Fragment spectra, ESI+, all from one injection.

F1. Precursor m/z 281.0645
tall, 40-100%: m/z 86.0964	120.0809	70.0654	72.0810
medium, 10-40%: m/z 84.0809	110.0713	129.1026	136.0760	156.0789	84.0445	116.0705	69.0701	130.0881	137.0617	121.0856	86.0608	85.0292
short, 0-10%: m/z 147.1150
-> Tentative composition C12H10N4NaO3+. Another ion of the same compound would help confirm this. Observed at 2.0 min.

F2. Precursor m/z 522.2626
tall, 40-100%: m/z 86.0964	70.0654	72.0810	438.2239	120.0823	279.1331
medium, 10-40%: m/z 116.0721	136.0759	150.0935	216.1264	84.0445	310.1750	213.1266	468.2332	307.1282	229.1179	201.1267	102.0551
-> Precursor loses 3 H2O to 468.2332. Fragments with one fitting formula: 102.0551 C4H8NO2+, 86.0964 C5H12N+, 84.0445 C4H6NO+, 72.0810 C4H10N+, 70.0654 C4H8N+. Possible markers: 86.0964 (leucine or isoleucine immonium), 84.0445 (glutamate or glutamine fragment), 70.0654 (proline immonium). No formula scored well. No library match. Observed at 2.0 min.

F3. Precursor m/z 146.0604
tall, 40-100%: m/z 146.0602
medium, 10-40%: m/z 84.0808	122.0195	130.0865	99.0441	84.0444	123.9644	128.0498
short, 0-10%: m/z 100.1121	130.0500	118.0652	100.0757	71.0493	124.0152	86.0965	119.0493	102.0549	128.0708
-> Tentative composition C9H8NO+. Observed at 2.1 min.

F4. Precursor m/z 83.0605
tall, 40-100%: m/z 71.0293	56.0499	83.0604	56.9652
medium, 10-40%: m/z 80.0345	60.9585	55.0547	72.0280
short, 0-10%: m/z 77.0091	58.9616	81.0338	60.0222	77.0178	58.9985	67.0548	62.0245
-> Ion formula C4H7N2+; adduct and structure open. A better scan would help confirm this. Some main peaks are unassigned, so the spectrum may be mixed. Observed at 2.1 min.

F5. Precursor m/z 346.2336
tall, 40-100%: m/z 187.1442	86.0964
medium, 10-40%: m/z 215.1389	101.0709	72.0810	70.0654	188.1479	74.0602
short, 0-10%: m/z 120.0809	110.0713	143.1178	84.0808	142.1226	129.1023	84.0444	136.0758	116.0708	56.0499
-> Tentatively Thr-Leu-Ile, CCC(C)C(NC(=O)C(CC(C)C)NC(=O)C(N)C(C)O)C(=O)O or a related isomer (C16H31N3O5, [M+H]+). Confidence 0.52. Observed at 2.1 min.
Annotated peaks: 215.1389 = C10H19N2O3+; 187.1442 = C9H19N2O2+; 143.1178 = C7H15N2O+; 142.1226 = C8H16NO+; 136.0758 = C8H10NO+; 129.1023 = C6H13N2O+; 120.0809 = C8H10N+; 110.0713 = C5H8N3+; 101.0709 = C4H9N2O+; 86.0964 = C5H12N+; 84.0808 = C5H10N+; 84.0444 = C4H6NO+; 74.0602 = C3H8NO+; 72.0810 = C4H10N+; 70.0654 = C4H8N+
Candidates for C16H31N3O5 [M+H]+, with the chance of each: Thr-Ile-Ile, CCC(C)C(NC(=O)C(NC(=O)C(N)C(C)O)C(C)CC)C(=O)O (13%); Thr-Ile-Leu, CCC(C)C(NC(=O)C(N)C(C)O)C(=O)NC(CC(C)C)C(=O)O (7%); Thr-Leu-Ile, CCC(C)C(NC(=O)C(CC(C)C)NC(=O)C(N)C(C)O)C(=O)O (5%); not listed (75%)

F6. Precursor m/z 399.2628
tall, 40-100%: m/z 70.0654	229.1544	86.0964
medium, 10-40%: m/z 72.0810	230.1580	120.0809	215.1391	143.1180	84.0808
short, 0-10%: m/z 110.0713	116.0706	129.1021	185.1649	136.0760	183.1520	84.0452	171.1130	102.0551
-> Tentatively CCC(C)C(NC(=O)C1CCCN1C(=O)C(NC(=O)C(C)N)C(C)C)C(=O)O or a related isomer (C19H34N4O5, [M+H]+). Confidence 0.52. Observed at 2.1 min.
Annotated peaks: 229.1544 = C11H21N2O3+; 215.1391 = C10H19N2O3+; 185.1649 = C10H21N2O+; 171.1130 = C8H15N2O2+; 143.1180 = C7H15N2O+; 136.0760 = C8H10NO+; 129.1021 = C6H13N2O+; 120.0809 = C8H10N+; 116.0706 = C5H10NO2+; 110.0713 = C5H8N3+; 102.0551 = C4H8NO2+; 86.0964 = C5H12N+; 84.0808 = C5H10N+; 84.0452 = C4H6NO+; 72.0810 = C4H10N+; 70.0654 = C4H8N+
Candidates for C19H34N4O5 [M+H]+, with the chance of each: CCC(C)C(NC(=O)C1CCCN1C(=O)C(NC(=O)C(C)N)C(C)C)C(=O)O (12%); CCC(C)C(NC(=O)C1CCCN1C(=O)C(C)NC(=O)C(N)C(C)C)C(=O)O (in silico) (4%); not listed (84%)

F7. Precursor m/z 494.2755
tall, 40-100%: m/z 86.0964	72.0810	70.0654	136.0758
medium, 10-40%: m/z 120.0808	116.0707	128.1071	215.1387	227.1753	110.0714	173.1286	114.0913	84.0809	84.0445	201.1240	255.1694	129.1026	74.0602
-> Fragments with one fitting formula: 120.0808 C8H10N+, 116.0707 C5H10NO2+, 86.0964 C5H12N+, 84.0809 C5H10N+, 84.0445 C4H6NO+, 74.0602 C3H8NO+, 72.0810 C4H10N+, 70.0654 C4H8N+. Possible markers: 120.0808 (phenylalanine immonium), 86.0964 (leucine or isoleucine immonium), 84.0809 (lysine or pipecolate immonium). No formula scored well. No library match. Observed at 2.1 min.

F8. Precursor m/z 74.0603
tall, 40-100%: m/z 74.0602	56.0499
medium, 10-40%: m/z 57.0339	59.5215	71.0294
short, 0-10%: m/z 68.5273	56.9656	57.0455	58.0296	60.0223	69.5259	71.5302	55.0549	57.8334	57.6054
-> Ion C3H8NO+, likely [M+H]+ of C3H7NO; structure open. Confidence 0.99. Observed at 2.1 min.
Annotated peaks: 74.0602 = precursor; 58.0296 = C2H4NO+ loss of CH4; 57.0339 = C3H5O+ loss of NH3; 56.0499 = C3H6N+ loss of H2O
Candidates for C3H7NO [M+H]+, with the chance of each: Aminoacetone, CC(=O)CN (27%); Propanamide, CCC(N)=O (4%); 3-Aminopropanal, NCCC=O (3%); not listed (66%)

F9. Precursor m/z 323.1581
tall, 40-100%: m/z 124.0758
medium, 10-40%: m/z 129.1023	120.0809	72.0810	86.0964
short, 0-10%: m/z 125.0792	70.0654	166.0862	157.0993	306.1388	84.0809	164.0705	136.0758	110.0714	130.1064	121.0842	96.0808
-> Tentative composition C16H23N2O5+. A better scan would help confirm this. Confidence 0.66. Observed at 2.2 min.
Annotated peaks: 166.0862 = C9H12NO2+; 129.1023 = C6H13N2O+; 124.0758 = C7H10NO+; 120.0809 = C8H10N+; 86.0964 = C5H12N+; 72.0810 = C4H10N+; 70.0654 = C4H8N+

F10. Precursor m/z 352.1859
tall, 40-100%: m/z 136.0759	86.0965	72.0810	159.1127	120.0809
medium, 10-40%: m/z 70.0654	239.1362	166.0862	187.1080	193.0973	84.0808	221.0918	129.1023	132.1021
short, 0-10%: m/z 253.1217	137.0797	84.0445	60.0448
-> Tentatively Val-Ser-Phe, CC(C)C(N)C(=O)NC(CO)C(=O)NC(Cc1ccccc1)C(=O)O or a related isomer (C17H25N3O5, [M+H]+). Class: Polypeptides. Confidence 0.68. Observed at 2.2 min.
Annotated peaks: 221.0918 = C11H13N2O3+; 193.0973 = C10H13N2O2+; 187.1080 = C8H15N2O3+; 166.0862 = C9H12NO2+; 159.1127 = C7H15N2O2+; 136.0759 = C8H10NO+; 132.1021 = C6H14NO2+; 129.1023 = C6H13N2O+; 120.0809 = C8H10N+; 86.0965 = C5H12N+; 84.0808 = C5H10N+; 84.0445 = C4H6NO+; 72.0810 = C4H10N+; 70.0654 = C4H8N+; 60.0448 = C2H6NO+
Candidates for C17H25N3O5 [M+H]+, with the chance of each: Val-Ser-Phe, CC(C)C(N)C(=O)NC(CO)C(=O)NC(Cc1ccccc1)C(=O)O (68%); Ser-Val-Phe, CC(C)C(NC(=O)C(N)CO)C(=O)NC(Cc1ccccc1)C(=O)O (4%); not listed (28%)

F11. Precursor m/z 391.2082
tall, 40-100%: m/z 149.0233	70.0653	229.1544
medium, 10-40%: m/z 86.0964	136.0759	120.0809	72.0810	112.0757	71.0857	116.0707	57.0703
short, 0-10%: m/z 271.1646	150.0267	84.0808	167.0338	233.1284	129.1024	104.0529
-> Ion C17H31N2O8+, likely [M+H]+ of C17H30N2O8; structure open. Confidence 0.76. Observed at 2.2 min.
Annotated peaks: 271.1646 = C13H23N2O4+; 229.1544 = C11H21N2O3+; 167.0338 = C8H7O4+; 149.0233 = C8H5O3+; 136.0759 = C8H10NO+; 129.1024 = C6H13N2O+; 120.0809 = C8H10N+; 116.0707 = C5H10NO2+; 112.0757 = C6H10NO+; 86.0964 = C5H12N+; 84.0808 = C5H10N+; 72.0810 = C4H10N+; 71.0857 = C5H11+; 70.0653 = C4H8N+; 57.0703 = C4H9+

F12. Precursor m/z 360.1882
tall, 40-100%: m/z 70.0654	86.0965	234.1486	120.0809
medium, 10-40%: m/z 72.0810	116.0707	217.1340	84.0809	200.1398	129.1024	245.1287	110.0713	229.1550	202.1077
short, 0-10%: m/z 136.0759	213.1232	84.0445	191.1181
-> Fragments with one fitting formula: 120.0809 C8H10N+, 116.0707 C5H10NO2+, 86.0965 C5H12N+, 84.0809 C5H10N+, 84.0445 C4H6NO+, 72.0810 C4H10N+, 70.0654 C4H8N+. Possible markers: 120.0809 (phenylalanine immonium), 86.0965 (leucine or isoleucine immonium), 84.0809 (lysine or pipecolate immonium). No formula scored well. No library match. Observed at 2.2 min.

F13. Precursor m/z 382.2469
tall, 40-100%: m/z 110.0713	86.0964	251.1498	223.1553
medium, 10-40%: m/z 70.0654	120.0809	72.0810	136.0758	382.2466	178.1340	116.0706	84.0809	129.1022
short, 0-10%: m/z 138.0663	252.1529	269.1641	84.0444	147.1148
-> Tentatively CCC(C)C(NC(=O)C(Cc1cnc[nH]1)NC(=O)C(N)CC(C)C)C(=O)O or a related isomer (C18H31N5O4, [M+H]+). Confidence 0.52. Observed at 2.2 min.
Annotated peaks: 382.2466 = precursor; 269.1641 = C17H21N2O+; 251.1498 = C12H19N4O2+; 223.1553 = C11H19N4O+; 178.1340 = C10H16N3+; 138.0663 = C6H8N3O+; 136.0758 = C8H10NO+; 129.1022 = C6H13N2O+; 120.0809 = C8H10N+; 116.0706 = C5H10NO2+; 110.0713 = C5H8N3+; 86.0964 = C5H12N+; 84.0809 = C5H10N+; 84.0444 = C4H6NO+; 72.0810 = C4H10N+; 70.0654 = C4H8N+

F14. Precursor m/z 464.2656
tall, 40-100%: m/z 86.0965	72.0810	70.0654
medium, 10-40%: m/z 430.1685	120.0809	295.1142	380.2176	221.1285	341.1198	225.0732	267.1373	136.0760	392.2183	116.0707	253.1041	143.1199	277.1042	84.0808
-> Fragments with one fitting formula: 120.0809 C8H10N+, 116.0707 C5H10NO2+, 86.0965 C5H12N+, 84.0808 C5H10N+, 72.0810 C4H10N+, 70.0654 C4H8N+. Possible markers: 120.0809 (phenylalanine immonium), 86.0965 (leucine or isoleucine immonium), 70.0654 (proline immonium). No formula scored well. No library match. Observed at 2.2 min.

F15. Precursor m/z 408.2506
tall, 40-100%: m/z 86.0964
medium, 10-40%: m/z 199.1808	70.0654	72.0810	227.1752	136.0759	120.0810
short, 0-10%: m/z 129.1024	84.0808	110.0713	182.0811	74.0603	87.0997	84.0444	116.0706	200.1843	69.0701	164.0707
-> Tentatively Leu-Ile-Tyr, CCC(C)C(NC(=O)C(N)CC(C)C)C(=O)NC(Cc1ccc(O)cc1)C(=O)O or a related isomer (C21H33N3O5, [M+H]+). Confidence 0.52. Observed at 2.2 min.
Annotated peaks: 227.1752 = C12H23N2O2+; 199.1808 = C11H23N2O+; 182.0811 = C9H12NO3+; 136.0759 = C8H10NO+; 129.1024 = C6H13N2O+; 120.0810 = C8H10N+; 116.0706 = C5H10NO2+; 110.0713 = C5H8N3+; 86.0964 = C5H12N+; 84.0808 = C5H10N+; 84.0444 = C4H6NO+; 74.0603 = C3H8NO+; 72.0810 = C4H10N+; 70.0654 = C4H8N+
Candidates for C21H33N3O5 [M+H]+, with the chance of each: Leu-Ile-Tyr, CCC(C)C(NC(=O)C(N)CC(C)C)C(=O)NC(Cc1ccc(O)cc1)C(=O)O (5%); Leu-Leu-Tyr, CC(C)CC(N)C(=O)NC(CC(C)C)C(=O)NC(Cc1ccc(O)cc1)C(=O)O (5%); Ile-Ile-Tyr, CCC(C)C(N)C(=O)NC(C(=O)NC(Cc1ccc(O)cc1)C(=O)O)C(C)CC (3%); Ile-Leu-Tyr, CCC(C)C(N)C(=O)NC(CC(C)C)C(=O)NC(Cc1ccc(O)cc1)C(=O)O (3%); not listed (84%)

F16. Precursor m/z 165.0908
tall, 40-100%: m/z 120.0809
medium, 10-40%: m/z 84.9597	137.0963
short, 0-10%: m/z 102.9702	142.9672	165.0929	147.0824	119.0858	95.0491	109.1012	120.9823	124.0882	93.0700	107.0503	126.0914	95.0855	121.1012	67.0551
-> Precursor loses CO to 137.0963. Fragments with one fitting formula: 120.0809 C8H10N+, 119.0858 C9H11+, 109.1012 C8H13+. Possible markers: 120.0809 (phenylalanine immonium). No formula scored well. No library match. Observed at 2.2 min.

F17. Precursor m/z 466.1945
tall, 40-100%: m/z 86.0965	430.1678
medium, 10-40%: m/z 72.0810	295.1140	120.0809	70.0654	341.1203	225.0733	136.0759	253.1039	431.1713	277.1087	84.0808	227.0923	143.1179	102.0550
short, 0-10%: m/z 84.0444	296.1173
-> Tentative composition C20H33KN3O7+. Another ion of the same compound would help confirm this. Confidence 0.70. Observed at 2.2 min.
Annotated peaks: 277.1087 = C15H17O5+; 253.1039 = C8H17N2O7+; 227.0923 = C11H15O5+; 225.0733 = C6H13N2O7+; 143.1179 = C7H15N2O+; 136.0759 = C8H10NO+; 120.0809 = C8H10N+; 102.0550 = C4H8NO2+; 86.0965 = C5H12N+; 84.0808 = C5H10N+; 84.0444 = C4H6NO+; 72.0810 = C4H10N+; 70.0654 = C4H8N+

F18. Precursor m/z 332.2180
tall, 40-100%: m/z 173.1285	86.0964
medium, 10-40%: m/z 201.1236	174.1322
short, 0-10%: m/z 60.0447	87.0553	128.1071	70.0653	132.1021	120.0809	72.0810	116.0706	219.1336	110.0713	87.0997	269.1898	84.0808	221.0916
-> Tentatively Ser-Ile-Leu, CCC(C)C(NC(=O)C(N)CO)C(=O)NC(CC(C)C)C(=O)O or a related isomer (C15H29N3O5, [M+H]+). Confidence 0.51. Observed at 2.2 min.
Annotated peaks: 201.1236 = C9H17N2O3+; 173.1285 = C8H17N2O2+; 132.1021 = C6H14NO2+; 128.1071 = C7H14NO+; 120.0809 = C8H10N+; 116.0706 = C5H10NO2+; 87.0553 = C3H7N2O+; 86.0964 = C5H12N+; 72.0810 = C4H10N+; 70.0653 = C4H8N+; 60.0447 = C2H6NO+

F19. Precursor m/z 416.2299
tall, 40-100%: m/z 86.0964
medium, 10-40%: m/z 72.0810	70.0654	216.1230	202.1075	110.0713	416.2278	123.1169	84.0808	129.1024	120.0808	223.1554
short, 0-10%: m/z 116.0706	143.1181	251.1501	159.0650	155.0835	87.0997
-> Ion C21H30N5O4+, likely [M+H]+ of C21H29N5O4; structure open. A better scan would help confirm this. Confidence 0.74. Observed at 2.2 min.
Annotated peaks: 416.2278 = precursor; 251.1501 = C12H19N4O2+; 223.1554 = C11H19N4O+; 159.0650 = C7H11O4+; 143.1181 = C7H15N2O+; 129.1024 = C6H13N2O+; 123.1169 = C9H15+; 120.0808 = C8H10N+; 116.0706 = C5H10NO2+; 110.0713 = C5H8N3+; 86.0964 = C5H12N+; 84.0808 = C5H10N+; 72.0810 = C4H10N+; 70.0654 = C4H8N+

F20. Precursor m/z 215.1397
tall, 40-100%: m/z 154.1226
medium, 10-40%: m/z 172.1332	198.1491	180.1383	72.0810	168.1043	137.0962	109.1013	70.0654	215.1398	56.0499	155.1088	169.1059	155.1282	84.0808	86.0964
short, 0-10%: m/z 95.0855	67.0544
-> Tentative composition C10H19N2O3+. May be an in-source fragment. Confidence 0.76. Observed at 2.2 min.
Annotated peaks: 215.1398 = precursor; 172.1332 = C9H18NO2+ loss of HNCO; 154.1226 = C9H16NO+ loss of CH3NO2; 137.0962 = C9H13O+ loss of CH6N2O2; 109.1013 = C8H13+; 95.0855 = C7H11+; 86.0964 = C5H12N+; 84.0808 = C5H10N+; 72.0810 = C4H10N+; 70.0654 = C4H8N+; 67.0544 = C5H7+; 56.0499 = C3H6N+

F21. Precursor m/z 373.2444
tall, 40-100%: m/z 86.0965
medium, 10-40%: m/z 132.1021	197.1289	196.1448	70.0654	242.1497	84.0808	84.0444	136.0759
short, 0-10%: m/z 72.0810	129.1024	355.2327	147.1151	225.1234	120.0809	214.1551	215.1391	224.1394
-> Tentatively Gln-Leu-Ile, CCC(C)C(NC(=O)C(CC(C)C)NC(=O)C(N)CCC(N)=O)C(=O)O or a related isomer (C17H32N4O5, [M+H]+). Confidence 0.51. Observed at 2.3 min.
Annotated peaks: 355.2327 = C17H31N4O4+ loss of H2O; 242.1497 = C11H20N3O3+; 225.1234 = C11H17N2O3+; 224.1394 = C11H18N3O2+; 215.1391 = C10H19N2O3+; 214.1551 = C10H20N3O2+; 197.1289 = C10H17N2O2+; 196.1448 = C10H18N3O+; 136.0759 = C8H10NO+; 132.1021 = C6H14NO2+; 129.1024 = C6H13N2O+; 120.0809 = C8H10N+; 86.0965 = C5H12N+; 84.0808 = C5H10N+; 84.0444 = C4H6NO+; 72.0810 = C4H10N+; 70.0654 = C4H8N+

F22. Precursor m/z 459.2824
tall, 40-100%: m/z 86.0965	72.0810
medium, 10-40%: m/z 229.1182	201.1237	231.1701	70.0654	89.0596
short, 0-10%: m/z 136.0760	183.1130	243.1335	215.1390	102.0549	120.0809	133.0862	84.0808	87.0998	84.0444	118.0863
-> Tentative composition C21H39N4O7+. Confidence 0.70. Observed at 2.3 min.
Annotated peaks: 243.1335 = C11H19N2O4+; 231.1701 = C11H23N2O3+; 229.1182 = C10H17N2O4+; 215.1390 = C10H19N2O3+; 201.1237 = C9H17N2O3+; 183.1130 = C9H15N2O2+; 136.0760 = C8H10NO+; 133.0862 = C6H13O3+; 120.0809 = C8H10N+; 118.0863 = C5H12NO2+; 102.0549 = C4H8NO2+; 89.0596 = C4H9O2+; 86.0965 = C5H12N+; 84.0808 = C5H10N+; 84.0444 = C4H6NO+; 72.0810 = C4H10N+; 70.0654 = C4H8N+

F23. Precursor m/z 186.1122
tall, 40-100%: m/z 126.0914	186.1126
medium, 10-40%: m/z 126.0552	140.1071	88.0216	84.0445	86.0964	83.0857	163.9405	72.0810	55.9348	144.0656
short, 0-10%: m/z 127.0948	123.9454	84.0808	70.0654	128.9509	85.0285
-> Ion C9H16NO3+, likely [M+H]+ of C9H15NO3; structure open. Confidence 0.80. Observed at 2.3 min.
Annotated peaks: 186.1126 = precursor; 144.0656 = C6H10NO3+ loss of C3H6; 140.1071 = C8H14NO+ loss of CH2O2; 126.0914 = C7H12NO+ loss of C2H4O2; 126.0552 = C6H8NO2+ loss of C3H8O; 86.0964 = C5H12N+; 85.0285 = C4H5O2+; 84.0808 = C5H10N+; 84.0445 = C4H6NO+; 83.0857 = C6H11+; 72.0810 = C4H10N+; 70.0654 = C4H8N+

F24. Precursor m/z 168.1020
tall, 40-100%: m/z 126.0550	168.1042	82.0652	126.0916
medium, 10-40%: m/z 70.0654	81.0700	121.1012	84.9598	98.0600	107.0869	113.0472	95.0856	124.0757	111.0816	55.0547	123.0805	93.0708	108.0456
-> Precursor loses C2H2O to 126.0916, C3H6 to 126.0550, CH3NO to 123.0805, C2H5NO2 to 93.0708. Candidate ion formulas, none certain: C9H14NO2+ (83% of fragment height). Top candidate: [M+H]+ of C9H13NO2. Under C9H14NO2+: assigned ions: 126.0916 C7H12NO+, 126.0550 C6H8NO2+, 124.0757 C7H10NO+, 123.0805 C8H11O+, 111.0816 C7H11O+, 108.0456 C6H6NO+, 98.0600 C5H8NO+, 95.0856 C7H11+, 93.0708 C7H9+, 82.0652 C5H8N+, 81.0700 C6H9+, 70.0654 C4H8N+, 55.0547 C4H7+. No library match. Observed at 2.3 min.

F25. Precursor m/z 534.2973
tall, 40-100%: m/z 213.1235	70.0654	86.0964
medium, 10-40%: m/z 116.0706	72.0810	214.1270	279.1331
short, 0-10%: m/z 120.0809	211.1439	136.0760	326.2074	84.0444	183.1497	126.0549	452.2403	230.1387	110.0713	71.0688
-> Fragments with one fitting formula: 120.0809 C8H10N+, 116.0706 C5H10NO2+, 86.0964 C5H12N+, 84.0444 C4H6NO+, 72.0810 C4H10N+, 70.0654 C4H8N+. Possible markers: 86.0964 (leucine or isoleucine immonium), 70.0654 (proline immonium). No formula scored well. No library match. Observed at 2.3 min.

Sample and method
Organism: Mus musculus
MS platform: Q-Exactive
Preparation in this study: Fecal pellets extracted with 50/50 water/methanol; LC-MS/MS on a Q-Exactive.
Time: collection 15
Treatment: intermittent hypoxia (IHH)
Genotype: LDLR knockout
Medium: high-fat diet
Latitude and longitude as deposited: 32.84 N, 117.26 W
Setting: In chamber
Material: feces
Cage: 2
Dose: 8 weeks
Extract: 50/50 water/methanol
Study: Mouse Fecal Metabolites
Repository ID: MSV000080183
